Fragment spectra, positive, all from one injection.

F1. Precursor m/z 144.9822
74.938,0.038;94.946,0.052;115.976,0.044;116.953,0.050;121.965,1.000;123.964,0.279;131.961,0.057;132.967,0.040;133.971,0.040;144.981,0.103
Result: Reads as inorganic or metal-containing ion. Estimated probability 0.80. Retention time: 7.2 min.

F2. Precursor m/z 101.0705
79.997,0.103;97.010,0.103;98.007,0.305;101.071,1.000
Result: Tentative composition C4H9N2O+. Retention time: 8.6 min.

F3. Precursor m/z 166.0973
84.082,0.041 C5H10N+ loss of C3H2N2O;124.086,1.000 C6H10N3+ loss of C2H2O;125.081,0.139;137.108,0.109;138.097,0.079;139.053,0.085;148.084,0.169;149.101,0.057;166.098,0.686 C8H12N3O+ (precursor)
Result: C8H12N3O+; most likely C8H11N3O as [M+H]+. No structure assigned. A better scan would help confirm this. Estimated probability 0.90. Retention time: 8.4 min.

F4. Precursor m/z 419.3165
80.947,0.080;85.101,0.315 C6H13+;127.145,0.299;128.153,0.215;148.997,0.084;149.024,1.000 C8H5O3+;167.033,0.287 C8H7O4+;210.963,0.108;286.804,0.100;293.183,0.175
Result: C26H43O4+; most likely C26H42O4 as [M+H]+. No structure assigned. Class: Benzene and substituted derivatives. Estimated probability 0.80. Retention time: 8.2 min.
Ranked candidates for C26H42O4 [M+H]+: Diisononyl phthalate, CC(C)CCCCCCOC(=O)c1ccccc1C(=O)OCCCCCCC(C)C (0.27) | Octyl decyl phthalate, CCCCCCCCCCOC(=O)c1ccccc1C(=O)OCCCCCCCC (0.05) | 2-(15-methylheptadecoxycarbonyl)benzoic acid, CCC(C)CCCCCCCCCCCCCCOC(=O)c1ccccc1C(=O)O (0.04) | Dinonyl phthalate, CCCCCCCCCOC(=O)c1ccccc1C(=O)OCCCCCCCCC (0.04) | not listed (0.60)

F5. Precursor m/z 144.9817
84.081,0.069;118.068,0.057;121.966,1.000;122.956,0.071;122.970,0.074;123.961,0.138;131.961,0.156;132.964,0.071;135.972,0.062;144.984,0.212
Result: Reads as inorganic or metal-containing ion. Estimated probability 0.80. Retention time: 7.2 min.

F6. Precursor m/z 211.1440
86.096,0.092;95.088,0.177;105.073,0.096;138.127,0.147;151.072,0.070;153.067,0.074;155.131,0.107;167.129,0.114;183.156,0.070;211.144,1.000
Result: The ion is C11H19N2O2+. A better scan would help confirm this. Retention time: 8.5 min.

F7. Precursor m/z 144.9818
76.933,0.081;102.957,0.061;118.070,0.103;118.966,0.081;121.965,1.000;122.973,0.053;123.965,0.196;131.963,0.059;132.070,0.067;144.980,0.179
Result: Reads as inorganic or metal-containing ion. Estimated probability 0.80. Retention time: 7.3 min.

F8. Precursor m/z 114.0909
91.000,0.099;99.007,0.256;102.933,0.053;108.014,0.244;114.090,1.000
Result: The ion is C6H12NO+. A better scan would help confirm this. Retention time: 8.3 min.

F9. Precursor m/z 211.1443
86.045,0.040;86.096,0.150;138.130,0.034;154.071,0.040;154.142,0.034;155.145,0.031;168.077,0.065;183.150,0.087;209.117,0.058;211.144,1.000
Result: C11H19N2O2+; most likely C11H18N2O2 as [M+H]+. No structure assigned. Retention time: 8.0 min.

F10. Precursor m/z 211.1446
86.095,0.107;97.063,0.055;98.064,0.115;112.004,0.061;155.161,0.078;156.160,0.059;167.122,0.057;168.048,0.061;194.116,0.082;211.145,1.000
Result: The ion is C11H19N2O2+. A better scan would help confirm this. Retention time: 7.4 min.

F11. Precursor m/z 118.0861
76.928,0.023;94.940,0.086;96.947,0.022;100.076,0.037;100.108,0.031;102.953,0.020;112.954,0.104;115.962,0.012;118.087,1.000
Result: Tentative composition C5H12NO2+. Retention time: 7.6 min.

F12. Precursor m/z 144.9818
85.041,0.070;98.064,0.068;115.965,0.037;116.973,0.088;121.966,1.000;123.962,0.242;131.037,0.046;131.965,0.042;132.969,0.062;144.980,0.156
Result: Reads as inorganic or metal-containing ion. Estimated probability 0.80. Retention time: 7.5 min.

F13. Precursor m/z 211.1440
86.095,0.154 C5H12N+;98.059,0.110 C5H8NO+;114.082,0.043;124.085,0.057;126.038,0.041;138.126,0.038;141.056,0.054;183.150,0.108 C10H19N2O+ loss of CO;185.160,0.049;211.144,1.000 C11H19N2O2+ (precursor)
Result: Tentative composition C11H19N2O2+. Estimated probability 0.89. Retention time: 8.0 min.
Ranked candidates for C11H18N2O2 [M+H]+: Cyclo(proline-leucine), CC(C)CC1NC(=O)C2CCCN2C1=O (0.07) | CCCCC1NC(=O)C2CCCN2C1=O (0.05) | not listed (0.88)

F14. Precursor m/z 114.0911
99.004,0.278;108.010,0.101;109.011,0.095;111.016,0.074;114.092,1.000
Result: Tentative composition C6H12NO+. Retention time: 8.3 min.

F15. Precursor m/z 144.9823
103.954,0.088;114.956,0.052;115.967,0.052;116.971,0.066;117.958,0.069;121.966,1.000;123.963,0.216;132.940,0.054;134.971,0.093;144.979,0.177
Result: Reads as inorganic or metal-containing ion. Estimated probability 0.80. Retention time: 7.3 min.

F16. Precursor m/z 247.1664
107.962,0.083;117.964,0.083;121.061,0.083;124.086,1.000 C6H10N3+;125.092,0.094;164.079,0.104;189.117,0.170;200.832,0.097;222.861,0.076;231.064,0.104
Result: Tentative composition C12H19N6+. A better scan would help confirm this. Estimated probability 0.86. Retention time: 8.3 min.

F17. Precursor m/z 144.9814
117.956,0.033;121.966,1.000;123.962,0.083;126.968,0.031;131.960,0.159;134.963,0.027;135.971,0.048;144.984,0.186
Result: Reads as inorganic or metal-containing ion. Estimated probability 0.80. Retention time: 7.9 min.

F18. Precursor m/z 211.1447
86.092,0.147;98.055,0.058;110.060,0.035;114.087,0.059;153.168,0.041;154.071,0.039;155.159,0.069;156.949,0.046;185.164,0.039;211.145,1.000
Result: The ion is C11H19N2O2+. A better scan would help confirm this. Retention time: 8.5 min.

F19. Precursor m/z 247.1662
107.967,0.078;115.960,0.101;120.084,0.108;124.087,1.000 C6H10N3+;125.091,0.172;148.092,0.142;175.073,0.142 C7H7N6+ loss of C5H12;176.071,0.082;222.975,0.090;231.926,0.119
Result: Tentative composition C12H19N6+. A better scan would help confirm this. Estimated probability 0.86. Retention time: 8.3 min.

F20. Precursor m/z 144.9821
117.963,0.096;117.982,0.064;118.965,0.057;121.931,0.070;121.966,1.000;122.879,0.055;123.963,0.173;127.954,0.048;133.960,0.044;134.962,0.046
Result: Reads as inorganic or metal-containing ion. Estimated probability 0.80. Retention time: 7.3 min.

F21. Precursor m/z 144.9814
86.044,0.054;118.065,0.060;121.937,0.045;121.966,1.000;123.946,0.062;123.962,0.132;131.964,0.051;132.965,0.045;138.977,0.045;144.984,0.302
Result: Reads as inorganic or metal-containing ion. Estimated probability 0.80. Retention time: 7.7 min.

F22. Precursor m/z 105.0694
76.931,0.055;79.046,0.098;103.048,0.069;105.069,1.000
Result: The ion is C8H9+. A better scan would help confirm this. Retention time: 7.5 min.

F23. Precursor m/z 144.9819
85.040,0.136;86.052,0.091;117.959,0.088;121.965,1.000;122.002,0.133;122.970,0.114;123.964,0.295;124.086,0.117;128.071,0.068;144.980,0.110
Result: Tentative composition C5H2N2NaS+. A better scan would help confirm this. Much of the strong signal is not assigned to this ion. Retention time: 7.3 min.

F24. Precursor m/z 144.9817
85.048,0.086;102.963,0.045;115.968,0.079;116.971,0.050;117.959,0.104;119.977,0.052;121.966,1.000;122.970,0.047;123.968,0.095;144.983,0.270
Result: Tentative composition C5H2N2NaS+. A better scan would help confirm this. Much of the strong signal is not assigned to this ion. Retention time: 7.2 min.

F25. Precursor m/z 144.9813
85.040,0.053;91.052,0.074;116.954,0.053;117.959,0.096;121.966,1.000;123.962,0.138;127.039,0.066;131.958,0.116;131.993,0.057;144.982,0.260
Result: Tentative composition C2H7ClO3P+. A better scan would help confirm this. Much of the strong signal is not assigned to this ion. Retention time: 7.2 min.

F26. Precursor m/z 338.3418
83.086,0.098 C6H11+;97.102,0.101 C7H13+;100.074,0.075 C5H10NO+;111.117,0.176 C8H15+;121.102,0.120 C9H13+;139.147,0.071 C10H19+;149.130,0.101 C11H17+;303.305,0.202 C22H39+ loss of H2O + NH3;321.315,0.226 C22H41O+ loss of NH3;338.343,1.000 C22H44NO+ (precursor)
Result: Tentatively the lipid FA 22:1 amide (C22H43NO, [M+H]+). Estimated probability 0.55. Retention time: 7.9 min.

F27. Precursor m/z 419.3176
85.100,0.642 C6H13+;118.067,0.092;121.019,0.143;127.147,0.092 C9H19+;149.022,1.000 C8H5O3+;152.035,0.116;167.036,0.104;173.019,0.116;257.012,0.104;399.171,0.100
Result: C26H43O4+; most likely C26H42O4 as [M+H]+. No structure assigned. Estimated probability 0.78. Retention time: 8.3 min.
Ranked candidates for C26H42O4 [M+H]+: Diisononyl phthalate, CC(C)CCCCCCOC(=O)c1ccccc1C(=O)OCCCCCCC(C)C (0.17) | Octyl decyl phthalate, CCCCCCCCCCOC(=O)c1ccccc1C(=O)OCCCCCCCC (0.05) | 1-O-dodecyl 2-O-(4-methylpentyl) benzene-1,2-dicarboxylate, CCCCCCCCCCCCOC(=O)c1ccccc1C(=O)OCCCC(C)C (0.03) | not listed (0.75)

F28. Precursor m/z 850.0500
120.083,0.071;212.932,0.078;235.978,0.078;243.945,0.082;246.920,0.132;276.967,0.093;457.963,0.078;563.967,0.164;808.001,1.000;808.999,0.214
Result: Mass differences fit C3H6 to 808.001. Formula: undetermined. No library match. Retention time: 8.0 min.

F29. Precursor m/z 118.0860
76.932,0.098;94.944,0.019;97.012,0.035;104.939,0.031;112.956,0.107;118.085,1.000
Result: Tentative composition C5H12NO2+. A better scan would help confirm this. Retention time: 7.6 min.

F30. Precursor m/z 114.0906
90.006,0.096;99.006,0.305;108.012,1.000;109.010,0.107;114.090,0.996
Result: Tentative composition C6H12NO+. Much of the strong signal is not assigned to this ion. Retention time: 8.3 min.

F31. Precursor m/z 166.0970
83.060,0.152 C4H7N2+ loss of C4H5NO;97.064,0.085 C6H9O+ loss of C2H3N3;108.062,0.070;124.087,0.785 C6H10N3+ loss of C2H2O;125.066,0.139;125.093,0.193;139.092,0.070;148.082,0.114;149.080,0.101;166.098,1.000 C8H12N3O+ (precursor)
Result: C8H12N3O+; most likely C8H11N3O as [M+H]+. No structure assigned. Class: Organonitrogen compounds. A better scan would help confirm this. Estimated probability 0.91. Retention time: 8.3 min.

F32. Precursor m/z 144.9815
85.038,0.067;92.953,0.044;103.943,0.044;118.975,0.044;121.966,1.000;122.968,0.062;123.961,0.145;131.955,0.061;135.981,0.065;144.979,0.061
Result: Reads as inorganic or metal-containing ion. Estimated probability 0.80. Retention time: 7.3 min.

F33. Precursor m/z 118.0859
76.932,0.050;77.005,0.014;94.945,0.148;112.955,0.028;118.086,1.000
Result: The ion is C5H12NO2+. A better scan would help confirm this. Retention time: 7.6 min.

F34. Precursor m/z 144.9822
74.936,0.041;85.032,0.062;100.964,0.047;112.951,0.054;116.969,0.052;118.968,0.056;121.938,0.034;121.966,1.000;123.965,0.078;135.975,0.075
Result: Reads as inorganic or metal-containing ion. Estimated probability 0.80. Retention time: 7.4 min.

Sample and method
Acquired on: maXis 4G
Run type: blank
Dataset: AMG Bloom Attack
